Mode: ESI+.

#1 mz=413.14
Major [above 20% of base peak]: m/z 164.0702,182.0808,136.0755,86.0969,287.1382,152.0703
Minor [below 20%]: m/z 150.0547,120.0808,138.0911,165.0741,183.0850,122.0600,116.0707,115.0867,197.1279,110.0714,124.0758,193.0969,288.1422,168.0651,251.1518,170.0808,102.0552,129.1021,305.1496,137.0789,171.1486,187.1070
Low-mass fragments fit 124.0758 C7H10NO+, 120.0808 C8H10N+, 116.0707 C5H10NO2+, 115.0867 C5H11N2O+, 110.0714 C5H8N3+, 86.0969 C5H12N+. Retention time: 8.9 min.

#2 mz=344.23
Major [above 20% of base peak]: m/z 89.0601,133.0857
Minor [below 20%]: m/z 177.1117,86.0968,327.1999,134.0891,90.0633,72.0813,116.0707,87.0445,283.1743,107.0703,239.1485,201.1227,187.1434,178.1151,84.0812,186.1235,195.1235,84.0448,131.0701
Low-mass fragments fit 89.0601 C4H9O2+, 86.0968 C5H12N+. Retention time: 8.9 min.

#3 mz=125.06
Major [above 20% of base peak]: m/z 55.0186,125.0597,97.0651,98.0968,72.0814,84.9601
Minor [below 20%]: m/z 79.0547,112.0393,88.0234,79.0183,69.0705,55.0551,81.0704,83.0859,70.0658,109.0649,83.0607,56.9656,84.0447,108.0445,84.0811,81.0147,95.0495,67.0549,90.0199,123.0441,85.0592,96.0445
Low-mass fragments fit 109.0649 C7H9O+, 97.0651 C6H9O+, 95.0495 C6H7O+, 84.0447 C4H6NO+, 83.0607 C4H7N2+, 81.0704 C6H9+, 79.0547 C6H7+, 79.0183 C5H3O+, 69.0705 C5H9+, 67.0549 C5H7+, 55.0551 C4H7+, 55.0186 C3H3O+. Retention time: 8.9 min.

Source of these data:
Source: Nostoc punctiforme
MS platform: Q Exactive
Preparation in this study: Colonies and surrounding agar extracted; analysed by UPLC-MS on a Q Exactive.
Run details: extract: colony and surrounding agar; medium: BG110 agar (no nitrogen); genotype: wild type; strain: ATCC 29133 (PCC 73102)
Data set: Nostoc punctiforme ATCC 29133
